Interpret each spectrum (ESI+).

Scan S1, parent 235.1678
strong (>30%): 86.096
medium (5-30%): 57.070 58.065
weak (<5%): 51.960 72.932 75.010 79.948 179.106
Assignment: By mass alone: 86.096 C5H12N+, 58.065 C3H8N+, 57.070 C4H9+. Eluted at 7.5 min.

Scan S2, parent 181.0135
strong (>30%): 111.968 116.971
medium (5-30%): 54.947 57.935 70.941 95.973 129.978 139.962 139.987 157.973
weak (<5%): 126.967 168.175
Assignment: Reads as inorganic or metal-containing ion. Eluted at 7.4 min.

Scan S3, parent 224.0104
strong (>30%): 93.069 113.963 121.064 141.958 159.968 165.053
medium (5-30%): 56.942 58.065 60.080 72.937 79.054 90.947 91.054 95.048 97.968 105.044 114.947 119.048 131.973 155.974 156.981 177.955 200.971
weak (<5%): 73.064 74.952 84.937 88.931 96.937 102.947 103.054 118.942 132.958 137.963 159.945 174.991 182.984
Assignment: Reads as inorganic or metal-containing ion. Eluted at 7.6 min.

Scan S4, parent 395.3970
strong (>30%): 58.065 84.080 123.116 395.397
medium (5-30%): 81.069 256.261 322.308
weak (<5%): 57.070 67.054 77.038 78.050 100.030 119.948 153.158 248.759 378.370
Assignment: Likely N-(2,2,6,6-tetramethylpiperidin-4-yl)hexadecanamide, CCCCCCCCCCCCCCCC(=O)NC1CC(C)(C)NC(C)(C)C1 or a close isomer (C25H50N2O, [M+H]+). Likely class: Fatty Acyls. Eluted at 7.3 min.
Candidates for C25H50N2O [M+H]+, with the chance of each: N-(2,2,6,6-tetramethylpiperidin-4-yl)hexadecanamide, CCCCCCCCCCCCCCCC(=O)NC1CC(C)(C)NC(C)(C)C1, p=0.71; something else, p=0.29
Peak formulas, by exact mass: 58.065 C3H8N+; 81.069 C6H9+; 84.080 C5H10N+; 123.116 C9H15+; 256.261 C16H34NO+; 322.308 C21H40NO+ (loss of C4H11N); 378.370 C25H48NO+ (loss of NH3); 395.397 C25H51N2O+ (precursor)

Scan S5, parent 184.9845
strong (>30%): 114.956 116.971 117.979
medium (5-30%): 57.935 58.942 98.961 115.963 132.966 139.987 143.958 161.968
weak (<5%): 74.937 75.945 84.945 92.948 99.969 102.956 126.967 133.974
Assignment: Reads as inorganic or metal-containing ion. Eluted at 7.2 min.

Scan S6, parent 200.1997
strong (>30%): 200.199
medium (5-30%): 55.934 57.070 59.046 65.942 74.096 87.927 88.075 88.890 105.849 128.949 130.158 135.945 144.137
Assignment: Ion formula probably C12H26NO+. Eluted at 7.2 min.
Peak formulas, by exact mass: 57.070 C4H9+; 74.096 C4H12N+; 88.075 C4H10NO+; 130.158 C8H20N+ (loss of C4H6O); 144.137 C8H18NO+ (loss of C4H8); 200.199 C12H26NO+ (precursor)

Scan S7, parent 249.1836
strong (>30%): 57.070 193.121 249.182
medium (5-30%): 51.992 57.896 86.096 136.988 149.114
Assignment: Mass differences fit C4H8 to 193.121. By mass alone: 86.096 C5H12N+, 57.070 C4H9+. Eluted at 7.4 min.

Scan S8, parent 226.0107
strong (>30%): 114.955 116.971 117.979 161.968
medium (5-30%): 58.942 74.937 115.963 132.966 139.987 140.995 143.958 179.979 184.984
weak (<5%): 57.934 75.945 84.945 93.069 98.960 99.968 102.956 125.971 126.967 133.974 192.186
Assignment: Reads as inorganic or metal-containing ion. Eluted at 7.5 min.

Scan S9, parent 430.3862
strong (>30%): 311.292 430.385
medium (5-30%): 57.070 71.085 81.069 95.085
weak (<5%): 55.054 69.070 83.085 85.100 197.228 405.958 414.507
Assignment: Ion formula C25H52NO4+; adduct and structure open. Eluted at 7.6 min.

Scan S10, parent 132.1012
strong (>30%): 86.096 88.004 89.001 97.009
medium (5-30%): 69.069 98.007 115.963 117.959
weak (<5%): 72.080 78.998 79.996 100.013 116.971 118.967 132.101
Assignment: C6H14NO2+; most likely C6H13NO2 as [M+H]+. No structure assigned. Much of the strong signal is not assigned to this ion. Eluted at 7.4 min.

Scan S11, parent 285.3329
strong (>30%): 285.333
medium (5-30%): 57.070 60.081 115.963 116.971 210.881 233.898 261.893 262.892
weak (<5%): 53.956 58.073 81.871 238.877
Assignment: By mass alone: 60.081 C3H10N+, 57.070 C4H9+. Eluted at 7.3 min.

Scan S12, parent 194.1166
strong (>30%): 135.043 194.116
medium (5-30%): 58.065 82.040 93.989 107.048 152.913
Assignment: Tentatively (4-carboxyphenyl)methyl-trimethylazanium, C[N+](C)(C)Cc1ccc(C(=O)O)cc1 or a related isomer (C11H16NO2, [M]+). Eluted at 7.5 min.
Candidates for C11H16NO2 [M]+, with the chance of each: (4-carboxyphenyl)methyl-trimethylazanium, C[N+](C)(C)Cc1ccc(C(=O)O)cc1, p=0.34; (3-carboxyphenyl)methyl-trimethylazanium, C[N+](C)(C)Cc1cccc(C(=O)O)c1, p=0.06; something else, p=0.60
Peak formulas, by exact mass: 58.065 C3H8N+; 107.048 C7H7O+ (loss of C4H9NO); 135.043 C8H7O2+ (loss of C3H9N); 194.116 C11H16NO2+ (precursor)

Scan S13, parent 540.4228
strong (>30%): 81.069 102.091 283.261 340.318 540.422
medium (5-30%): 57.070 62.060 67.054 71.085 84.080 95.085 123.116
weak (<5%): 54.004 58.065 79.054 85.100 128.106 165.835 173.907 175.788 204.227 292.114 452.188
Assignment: C31H58NO6+; most likely C31H57NO6 as [M+H]+. No structure assigned. Eluted at 7.5 min.
Candidates for C31H57NO6 [M+H]+, with the chance of each: CCCCCCCCCCCCCCCC(=O)OCCN1C(C)(C)CC(OC(=O)CCC(=O)O)CC1(C)C (in silico), p=0.18; something else, p=0.82
Peak formulas, by exact mass: 57.070 C4H9+; 58.065 C3H8N+; 62.060 C2H8NO+; 67.054 C5H7+; 71.085 C5H11+; 79.054 C6H7+; 81.069 C6H9+; 84.080 C5H10N+; 85.100 C6H13+; 95.085 C7H11+; 102.091 C5H12NO+; 123.116 C9H15+; 128.106 C7H14NO+; 283.261 C18H35O2+; 340.318 C21H42NO2+; 540.422 C31H58NO6+ (precursor)

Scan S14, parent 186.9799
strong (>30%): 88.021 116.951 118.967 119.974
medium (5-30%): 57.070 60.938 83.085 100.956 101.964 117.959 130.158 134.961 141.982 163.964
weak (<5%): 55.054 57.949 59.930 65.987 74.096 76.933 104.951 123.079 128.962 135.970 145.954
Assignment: Reads as inorganic or metal-containing ion. Eluted at 7.6 min.

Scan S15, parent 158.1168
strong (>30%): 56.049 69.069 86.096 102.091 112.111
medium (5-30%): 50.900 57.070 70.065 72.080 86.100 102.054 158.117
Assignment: C8H16NO2+; most likely C8H15NO2 as [M+H]+. No structure assigned. Eluted at 7.5 min.
Candidates for C8H15NO2 [M+H]+, with the chance of each: 2-(ethenylamino)-4-methylpentanoic acid, C=CNC(CC(C)C)C(=O)O, p=0.13; 2-methyl-4-(2-methylpropyl)-1,3-oxazolidin-5-one, CC(C)CC1NC(C)OC1=O, p=0.04; something else, p=0.83
Peak formulas, by exact mass: 56.049 C3H6N+; 57.070 C4H9+; 69.069 C5H9+ (loss of C3H7NO2); 70.065 C4H8N+ (loss of C4H8O2); 72.080 C4H10N+ (loss of C4H6O2); 86.096 C5H12N+ (loss of C3H4O2); 102.054 C4H8NO2+ (loss of C4H8); 102.091 C5H12NO+ (loss of C3H4O); 112.111 C7H14N+ (loss of CH2O2); 158.117 C8H16NO2+ (precursor)

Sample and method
Acquired on: Q Exactive
Study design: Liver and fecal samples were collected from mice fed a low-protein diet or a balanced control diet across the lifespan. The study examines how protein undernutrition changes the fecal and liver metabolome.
Run type: blank
Project: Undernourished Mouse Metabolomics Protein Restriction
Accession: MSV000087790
